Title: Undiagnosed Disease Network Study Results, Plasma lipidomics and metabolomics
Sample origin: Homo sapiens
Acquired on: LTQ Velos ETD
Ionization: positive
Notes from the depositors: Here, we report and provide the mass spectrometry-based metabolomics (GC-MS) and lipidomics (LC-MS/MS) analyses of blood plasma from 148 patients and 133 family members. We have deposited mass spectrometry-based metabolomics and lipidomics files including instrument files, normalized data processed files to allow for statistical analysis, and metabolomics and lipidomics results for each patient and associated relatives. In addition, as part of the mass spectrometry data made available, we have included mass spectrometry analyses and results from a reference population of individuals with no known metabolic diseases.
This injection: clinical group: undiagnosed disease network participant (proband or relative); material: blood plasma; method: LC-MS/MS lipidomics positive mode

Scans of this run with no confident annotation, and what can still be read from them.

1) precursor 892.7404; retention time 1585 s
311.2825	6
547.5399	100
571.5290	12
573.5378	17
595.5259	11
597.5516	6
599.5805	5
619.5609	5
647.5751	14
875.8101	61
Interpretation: Composition C57H98NO6+; not identified further. A better scan would help confirm this.

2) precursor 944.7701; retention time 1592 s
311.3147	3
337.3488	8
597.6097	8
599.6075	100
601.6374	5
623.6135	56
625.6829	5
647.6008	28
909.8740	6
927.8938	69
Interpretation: Ion formula probably C61H102NO6+.

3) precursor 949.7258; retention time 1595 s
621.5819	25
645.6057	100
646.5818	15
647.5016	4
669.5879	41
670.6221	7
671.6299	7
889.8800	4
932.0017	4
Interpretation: Composition C61H98NaO6+; not identified further. A better scan would help confirm this.

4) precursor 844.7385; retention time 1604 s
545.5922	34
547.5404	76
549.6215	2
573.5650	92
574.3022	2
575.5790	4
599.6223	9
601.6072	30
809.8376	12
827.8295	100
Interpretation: Composition C53H98NO6+; not identified further. A better scan would help confirm this.

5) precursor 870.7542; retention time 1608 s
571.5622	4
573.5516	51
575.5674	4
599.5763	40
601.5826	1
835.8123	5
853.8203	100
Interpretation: Composition C55H100NO6+; not identified further. A better scan would help confirm this. Some main peaks are unassigned, so the spectrum may be mixed.

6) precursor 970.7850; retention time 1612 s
339.3134	17
623.5958	17	C40H79O4+
625.5703	100	C46H73+
627.5984	5
647.5912	7
649.5922	83	C45H77O2+
651.6031	7
671.5631	13	C43H75O5+
935.9562	4
953.8806	60
Interpretation: Ion formula probably C63H104NO6+.

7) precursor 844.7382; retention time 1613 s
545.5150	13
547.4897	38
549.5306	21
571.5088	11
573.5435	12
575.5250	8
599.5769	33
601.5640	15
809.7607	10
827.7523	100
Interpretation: Ion formula probably C53H98NO6+.

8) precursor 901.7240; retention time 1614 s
599.6550	5
619.6181	3
621.6360	100	C45H81+
622.5546	11
623.6248	4
883.9238	7
884.9356	3
Interpretation: Ion formula probably C57H98NaO6+.

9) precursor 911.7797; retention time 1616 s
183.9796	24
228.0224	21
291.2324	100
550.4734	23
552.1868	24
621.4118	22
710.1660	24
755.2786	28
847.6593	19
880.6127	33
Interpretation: Ion formula probably C57H103N2O6+. This ion alone may not settle the call.

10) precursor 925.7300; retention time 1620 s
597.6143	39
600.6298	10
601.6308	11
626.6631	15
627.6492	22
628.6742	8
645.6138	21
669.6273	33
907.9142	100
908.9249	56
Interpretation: Ion formula probably C61H97O6+. A better scan would help confirm this.

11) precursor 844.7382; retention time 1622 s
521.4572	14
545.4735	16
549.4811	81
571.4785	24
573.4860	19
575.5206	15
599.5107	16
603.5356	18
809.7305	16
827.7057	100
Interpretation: Composition C53H98NO6+; not identified further.

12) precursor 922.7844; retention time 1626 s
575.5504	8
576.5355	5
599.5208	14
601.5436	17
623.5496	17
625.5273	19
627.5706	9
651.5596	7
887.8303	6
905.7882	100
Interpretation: Composition C59H104NO6+; not identified further.

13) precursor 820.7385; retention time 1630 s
521.5638	100	C36H73O+
523.6041	1
547.6002	17
549.5594	39	C37H73O2+
550.1672	1
575.6143	36	C40H79O+
577.6240	6
603.6431	29	C42H83O+
803.8282	22
Interpretation: C51H98NO6+; most likely C51H94O6 as [M+NH4]+. No structure assigned. Likely class: Glycerolipids. A better scan would help confirm this.

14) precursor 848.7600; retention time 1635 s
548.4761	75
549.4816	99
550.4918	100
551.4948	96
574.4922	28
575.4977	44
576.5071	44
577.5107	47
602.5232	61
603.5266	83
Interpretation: Ion formula probably C53H100NO6+. What was isolated is the M+2 isotope of that ion.

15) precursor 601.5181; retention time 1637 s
93.0697	20	C7H9+
95.0854	71	C7H11+
97.1010	22	C7H13+
109.1012	45	C8H13+
121.1012	35	C9H13+
123.1169	25	C9H15+
135.1170	34	C10H15+
149.1326	19	C11H17+
263.2373	26	C18H31O+
601.5192	100	C39H69O4+ (precursor)
Interpretation: Ion formula probably C39H69O4+.

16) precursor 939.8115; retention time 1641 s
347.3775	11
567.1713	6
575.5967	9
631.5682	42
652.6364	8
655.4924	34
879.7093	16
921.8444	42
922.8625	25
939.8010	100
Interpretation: Ion formula probably C59H107N2O6+. This ion alone may not settle the call.

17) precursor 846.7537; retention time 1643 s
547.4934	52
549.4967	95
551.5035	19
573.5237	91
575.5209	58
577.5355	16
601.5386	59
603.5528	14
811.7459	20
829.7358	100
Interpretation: Ion formula probably C53H100NO6+.

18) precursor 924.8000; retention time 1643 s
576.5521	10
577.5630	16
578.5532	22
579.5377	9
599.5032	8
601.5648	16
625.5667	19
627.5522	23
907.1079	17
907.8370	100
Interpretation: Composition C59H106NO6+; not identified further. Some main peaks are unassigned, so the spectrum may be mixed.

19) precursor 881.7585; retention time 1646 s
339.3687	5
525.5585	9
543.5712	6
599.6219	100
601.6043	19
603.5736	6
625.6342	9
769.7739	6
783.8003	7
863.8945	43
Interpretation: Ion formula probably C57H101O6+.

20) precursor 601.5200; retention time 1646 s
95.0853	43	C7H11+
97.1010	12	C7H13+
109.1011	29	C8H13+
121.1012	23	C9H13+
123.1169	17	C9H15+
135.1170	21	C10H15+
149.1326	13	C11H17+
263.2373	16	C18H31O+
265.2529	14	C18H33O+
601.5184	100	C39H69O4+ (precursor)
Interpretation: C39H69O4+; most likely C39H70O5 as [M+H-H2O]+. No structure assigned.

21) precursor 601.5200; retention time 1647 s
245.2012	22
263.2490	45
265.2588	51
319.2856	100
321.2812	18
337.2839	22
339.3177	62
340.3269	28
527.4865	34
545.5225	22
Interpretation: Ion formula probably C39H69O4+. A better scan would help confirm this.

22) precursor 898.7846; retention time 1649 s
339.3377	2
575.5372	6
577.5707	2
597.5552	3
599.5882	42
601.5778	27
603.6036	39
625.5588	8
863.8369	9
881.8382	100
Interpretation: Ion formula probably C57H104NO6+.

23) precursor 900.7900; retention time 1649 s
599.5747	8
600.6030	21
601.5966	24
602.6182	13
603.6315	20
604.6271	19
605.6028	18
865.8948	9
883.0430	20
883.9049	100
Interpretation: Ion formula probably C57H104NO6+. What was isolated is the M+2 isotope of that ion.

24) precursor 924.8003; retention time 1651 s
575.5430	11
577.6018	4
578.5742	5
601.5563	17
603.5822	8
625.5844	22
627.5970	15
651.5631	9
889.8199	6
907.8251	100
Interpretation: Ion formula probably C59H106NO6+. Some main peaks are unassigned, so the spectrum may be mixed.

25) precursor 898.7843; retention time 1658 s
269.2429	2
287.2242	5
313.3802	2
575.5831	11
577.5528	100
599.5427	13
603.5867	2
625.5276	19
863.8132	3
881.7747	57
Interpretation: Ion formula probably C57H104NO6+.

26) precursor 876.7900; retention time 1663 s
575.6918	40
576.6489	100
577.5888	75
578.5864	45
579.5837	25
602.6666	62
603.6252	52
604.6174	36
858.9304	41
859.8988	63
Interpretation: Ion formula probably C55H104NO6+. What was isolated is the M+2 isotope of that ion.

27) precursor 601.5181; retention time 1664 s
95.0854	69	C7H11+
97.1010	21	C7H13+
109.1012	47	C8H13+
121.1013	40	C9H13+
123.1169	28	C9H15+
135.1170	37	C10H15+
149.1327	21	C11H17+
263.2374	26	C18H31O+
265.2529	22	C18H33O+
601.5197	100	C39H69O4+ (precursor)
Interpretation: Ion formula probably C39H69O4+.

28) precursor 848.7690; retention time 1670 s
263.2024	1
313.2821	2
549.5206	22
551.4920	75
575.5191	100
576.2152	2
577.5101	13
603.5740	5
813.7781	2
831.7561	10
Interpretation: Composition C53H102NO6+; not identified further.

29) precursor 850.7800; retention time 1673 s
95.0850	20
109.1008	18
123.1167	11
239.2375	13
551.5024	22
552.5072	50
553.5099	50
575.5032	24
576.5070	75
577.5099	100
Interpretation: Composition C53H102NO6+; not identified further. What was isolated is the M+2 isotope of that ion.

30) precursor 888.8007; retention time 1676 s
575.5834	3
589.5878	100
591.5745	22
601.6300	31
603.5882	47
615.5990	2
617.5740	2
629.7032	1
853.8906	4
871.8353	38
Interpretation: Composition C56H106NO6+; not identified further. A better scan would help confirm this.

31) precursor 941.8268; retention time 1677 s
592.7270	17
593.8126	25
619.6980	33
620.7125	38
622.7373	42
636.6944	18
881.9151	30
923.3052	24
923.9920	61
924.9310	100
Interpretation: Ion formula probably C59H109N2O6+. This ion alone may not settle the call.

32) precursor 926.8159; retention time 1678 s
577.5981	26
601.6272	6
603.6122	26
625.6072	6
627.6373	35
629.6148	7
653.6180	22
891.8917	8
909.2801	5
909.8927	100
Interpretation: Ion formula probably C59H108NO6+.

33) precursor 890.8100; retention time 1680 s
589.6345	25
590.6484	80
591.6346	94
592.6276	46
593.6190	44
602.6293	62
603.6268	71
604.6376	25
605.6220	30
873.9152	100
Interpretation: Ion formula probably C56H106NO6+. What was isolated is the M+2 isotope of that ion.

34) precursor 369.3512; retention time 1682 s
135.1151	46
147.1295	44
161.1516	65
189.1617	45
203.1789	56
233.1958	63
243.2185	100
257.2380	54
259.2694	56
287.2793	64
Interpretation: Ion formula probably C27H45+. A better scan would help confirm this. Some main peaks are unassigned, so the spectrum may be mixed.
